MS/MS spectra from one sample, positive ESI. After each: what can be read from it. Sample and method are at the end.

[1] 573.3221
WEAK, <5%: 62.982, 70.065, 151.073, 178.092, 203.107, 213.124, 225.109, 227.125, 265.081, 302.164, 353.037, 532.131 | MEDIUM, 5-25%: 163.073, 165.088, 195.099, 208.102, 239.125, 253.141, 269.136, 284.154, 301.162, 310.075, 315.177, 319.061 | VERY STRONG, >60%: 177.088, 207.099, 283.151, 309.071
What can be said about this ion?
Formula candidates: C31H50NaO6S+ (90% of fragment height). RT = 4.2 min

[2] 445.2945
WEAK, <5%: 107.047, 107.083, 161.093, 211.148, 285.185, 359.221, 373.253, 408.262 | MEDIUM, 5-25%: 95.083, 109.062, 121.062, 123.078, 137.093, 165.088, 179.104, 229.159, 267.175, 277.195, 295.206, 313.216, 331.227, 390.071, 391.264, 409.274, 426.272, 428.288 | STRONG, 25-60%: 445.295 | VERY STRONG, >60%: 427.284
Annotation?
Neutral losses: H2O to 427.284, 2 H2O to 409.274. Peaks explained: 427.284 C27H39O4+, 409.274 C27H37O3+, 331.227 C21H31O3+, 313.216 C21H29O2+, 295.206 C21H27O+, 229.159 C16H21O+. Likely formula C27H40O5 ([M+H]+, ion C27H41O5+). Likely class: Steroids and steroid derivatives. Estimated probability 0.78. RT = 4.2 min

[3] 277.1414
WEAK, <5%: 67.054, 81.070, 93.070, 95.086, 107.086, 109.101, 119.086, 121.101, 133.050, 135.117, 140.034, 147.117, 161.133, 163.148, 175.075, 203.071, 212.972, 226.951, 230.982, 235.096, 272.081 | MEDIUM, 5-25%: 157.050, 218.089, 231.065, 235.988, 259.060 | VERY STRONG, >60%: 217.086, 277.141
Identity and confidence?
The ion is C14H22NaO4+. This ion alone may not settle the call. RT = 4.2 min

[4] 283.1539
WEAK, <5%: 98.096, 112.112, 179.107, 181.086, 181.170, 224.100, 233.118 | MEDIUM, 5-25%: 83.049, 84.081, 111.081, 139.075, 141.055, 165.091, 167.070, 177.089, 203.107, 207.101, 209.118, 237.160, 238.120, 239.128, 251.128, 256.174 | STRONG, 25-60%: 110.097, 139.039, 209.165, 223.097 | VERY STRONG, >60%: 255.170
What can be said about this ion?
Neutral losses: CH4O to 251.128. Likely formula C15H22O5 ([M+H]+, ion C15H23O5+). RT = 4.2 min

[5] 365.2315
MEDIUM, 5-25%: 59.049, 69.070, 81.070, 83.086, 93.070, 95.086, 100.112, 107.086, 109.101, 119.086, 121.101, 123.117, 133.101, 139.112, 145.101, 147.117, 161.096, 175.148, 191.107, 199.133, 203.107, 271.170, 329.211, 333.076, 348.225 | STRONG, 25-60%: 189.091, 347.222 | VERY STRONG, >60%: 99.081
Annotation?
Neutral losses: H2O to 347.222, 2 H2O to 329.211. Best ion formula, uncertain: C21H33O5+. This scan alone may not settle the call. Estimated probability 0.76. RT = 4.2 min

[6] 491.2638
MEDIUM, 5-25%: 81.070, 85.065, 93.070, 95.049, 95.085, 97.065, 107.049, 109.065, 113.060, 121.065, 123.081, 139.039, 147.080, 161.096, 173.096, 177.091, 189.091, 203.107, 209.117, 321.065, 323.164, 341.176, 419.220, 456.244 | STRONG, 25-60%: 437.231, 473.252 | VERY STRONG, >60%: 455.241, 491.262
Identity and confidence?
Neutral losses: 3 H2O to 437.231. Assigned ions: 437.231 C27H33O5+, 203.107 C13H15O2+, 97.065 C6H9O+. Likely formula C27H38O8 ([M+H]+, ion C27H39O8+). Estimated probability 0.82. RT = 4.2 min

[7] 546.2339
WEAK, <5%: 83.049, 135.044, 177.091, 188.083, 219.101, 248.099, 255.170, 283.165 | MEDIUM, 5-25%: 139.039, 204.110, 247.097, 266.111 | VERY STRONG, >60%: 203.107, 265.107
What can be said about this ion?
Likely formula C14H16O5 ([2M+NH4]+, ion C28H36NO10+). This ion alone may not settle the call. Estimated probability 0.82. RT = 4.3 min

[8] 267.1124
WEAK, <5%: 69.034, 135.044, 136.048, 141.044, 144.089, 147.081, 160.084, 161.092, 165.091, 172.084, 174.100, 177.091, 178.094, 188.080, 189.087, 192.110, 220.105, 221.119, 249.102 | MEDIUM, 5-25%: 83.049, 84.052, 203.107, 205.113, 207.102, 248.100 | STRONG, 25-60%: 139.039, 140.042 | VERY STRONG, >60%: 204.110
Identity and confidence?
Small ions: 83.049 C5H7O+. RT = 4.3 min

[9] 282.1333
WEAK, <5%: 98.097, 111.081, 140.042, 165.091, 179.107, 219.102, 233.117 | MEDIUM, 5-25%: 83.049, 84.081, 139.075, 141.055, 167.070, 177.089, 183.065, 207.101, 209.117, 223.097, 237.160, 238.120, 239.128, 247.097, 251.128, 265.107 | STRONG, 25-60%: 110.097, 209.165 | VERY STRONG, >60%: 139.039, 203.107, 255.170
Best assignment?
Neutral losses: NH3 to 265.107, H2O + NH3 to 247.097, HNCO to 239.128, C2H5NO2 to 207.101. Fragments: 265.107 C14H17O5+, 223.097 C12H15O4+, 207.101 C12H15O3+, 203.107 C13H15O2+, 139.039 C7H7O3+, 83.049 C5H7O+. The ion is C14H20NO5+. Estimated probability 0.95. RT = 4.3 min

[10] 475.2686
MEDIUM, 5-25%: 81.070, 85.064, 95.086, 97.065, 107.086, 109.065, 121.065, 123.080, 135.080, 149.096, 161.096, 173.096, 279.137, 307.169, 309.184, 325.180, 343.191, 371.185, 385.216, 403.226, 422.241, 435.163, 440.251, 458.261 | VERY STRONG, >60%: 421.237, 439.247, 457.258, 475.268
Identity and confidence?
Neutral losses: H2O to 457.258, 2 H2O to 439.247, 3 H2O to 421.237. Assigned ions: 457.258 C27H37O6+, 439.247 C27H35O5+, 421.237 C27H33O4+. Best ion formula, uncertain: C27H39O7+. Estimated probability 0.89. RT = 4.3 min

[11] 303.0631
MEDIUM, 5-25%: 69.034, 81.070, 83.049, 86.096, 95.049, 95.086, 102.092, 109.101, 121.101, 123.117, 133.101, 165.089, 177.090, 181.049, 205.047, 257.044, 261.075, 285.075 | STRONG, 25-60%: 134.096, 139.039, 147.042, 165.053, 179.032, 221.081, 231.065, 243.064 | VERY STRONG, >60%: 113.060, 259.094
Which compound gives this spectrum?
Small ions: 139.039 C7H7O3+, 134.096 C9H12N+, 113.060 C6H9O2+. RT = 4.3 min

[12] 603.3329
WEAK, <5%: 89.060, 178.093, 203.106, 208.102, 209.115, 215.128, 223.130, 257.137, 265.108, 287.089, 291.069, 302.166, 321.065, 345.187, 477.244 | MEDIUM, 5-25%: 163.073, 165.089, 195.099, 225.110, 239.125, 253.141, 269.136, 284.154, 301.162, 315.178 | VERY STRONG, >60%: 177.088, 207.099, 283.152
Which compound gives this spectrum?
Unassigned. RT = 4.3 min

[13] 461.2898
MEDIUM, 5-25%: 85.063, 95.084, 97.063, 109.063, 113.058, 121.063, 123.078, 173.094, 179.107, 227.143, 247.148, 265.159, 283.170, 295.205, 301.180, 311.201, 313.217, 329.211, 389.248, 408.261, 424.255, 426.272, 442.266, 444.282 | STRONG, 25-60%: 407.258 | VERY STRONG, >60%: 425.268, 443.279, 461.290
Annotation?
Neutral losses: H2O to 443.279, 2 H2O to 425.268, 3 H2O to 407.258. Main product ions: 443.279 C27H39O5+, 425.268 C27H37O4+, 407.258 C27H35O3+. Likely formula C27H40O6 ([M+H]+, ion C27H41O6+). Estimated probability 0.76. RT = 4.4 min

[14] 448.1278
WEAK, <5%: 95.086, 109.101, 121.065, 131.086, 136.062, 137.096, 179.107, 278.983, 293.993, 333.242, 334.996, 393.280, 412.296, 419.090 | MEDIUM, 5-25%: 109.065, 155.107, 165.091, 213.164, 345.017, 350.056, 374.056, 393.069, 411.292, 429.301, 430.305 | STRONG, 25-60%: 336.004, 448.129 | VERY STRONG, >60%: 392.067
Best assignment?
Reads as metal adduct ion. Estimated probability 0.50. RT = 4.4 min

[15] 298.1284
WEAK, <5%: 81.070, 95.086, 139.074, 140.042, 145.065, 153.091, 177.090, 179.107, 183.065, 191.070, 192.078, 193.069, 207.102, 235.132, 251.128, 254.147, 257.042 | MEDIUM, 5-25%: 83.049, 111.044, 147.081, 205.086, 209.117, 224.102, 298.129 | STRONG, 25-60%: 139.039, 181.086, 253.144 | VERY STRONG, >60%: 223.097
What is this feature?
Neutral losses: C2H5NO2 to 223.097. Fragment formulas: 223.097 C12H15O4+, 209.117 C12H17O3+, 205.086 C12H13O3+, 181.086 C10H13O3+, 139.039 C7H7O3+, 83.049 C5H7O+. Best ion formula, uncertain: C14H20NO6+. Estimated probability 0.81. RT = 4.4 min

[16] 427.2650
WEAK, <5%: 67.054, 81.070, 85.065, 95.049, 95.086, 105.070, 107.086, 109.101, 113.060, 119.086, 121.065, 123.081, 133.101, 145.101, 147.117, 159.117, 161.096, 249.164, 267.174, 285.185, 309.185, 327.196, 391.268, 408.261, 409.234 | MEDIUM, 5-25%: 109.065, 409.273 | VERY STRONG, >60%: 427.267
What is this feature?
Small ions: 109.065 C7H9O+, 85.065 C5H9O+, 81.070 C6H9+. RT = 4.4 min

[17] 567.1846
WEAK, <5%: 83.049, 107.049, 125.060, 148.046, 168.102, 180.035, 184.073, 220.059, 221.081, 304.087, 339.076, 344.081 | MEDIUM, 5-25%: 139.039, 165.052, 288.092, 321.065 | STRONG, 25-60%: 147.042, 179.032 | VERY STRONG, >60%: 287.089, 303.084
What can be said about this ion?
Likely formula C28H32O11 ([M+Na]+, ion C28H32NaO11+). This scan alone may not settle the call. Estimated probability 0.84. RT = 4.4 min

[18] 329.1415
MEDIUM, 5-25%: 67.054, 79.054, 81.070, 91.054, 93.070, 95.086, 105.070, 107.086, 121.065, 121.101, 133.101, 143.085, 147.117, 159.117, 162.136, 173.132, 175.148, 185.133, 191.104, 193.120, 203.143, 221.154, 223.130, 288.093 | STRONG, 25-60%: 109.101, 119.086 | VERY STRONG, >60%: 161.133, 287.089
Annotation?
Small ions: 161.133 C12H17+, 119.086 C9H11+, 109.101 C8H13+. RT = 4.4 min

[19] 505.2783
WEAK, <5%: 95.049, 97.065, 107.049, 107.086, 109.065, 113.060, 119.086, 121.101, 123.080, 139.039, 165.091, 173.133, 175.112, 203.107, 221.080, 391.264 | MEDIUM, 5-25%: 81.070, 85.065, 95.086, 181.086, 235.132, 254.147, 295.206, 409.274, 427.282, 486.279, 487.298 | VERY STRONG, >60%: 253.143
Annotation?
The ion at 253.143 would be the monomer if this is a proton-bound dimer. Small ions: 95.086 C7H11+, 85.065 C5H9O+, 81.070 C6H9+. RT = 4.4 min

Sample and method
Source: Alternaria
Acquired on: Q Exactive
Extract: ethyl acetate
Method: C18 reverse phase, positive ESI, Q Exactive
Material: fungal culture extract
Time: 3 weeks
Title: Chemical and Genetic Fungal Diversity
Keywords: LCMS, ALTERNARIA
Repository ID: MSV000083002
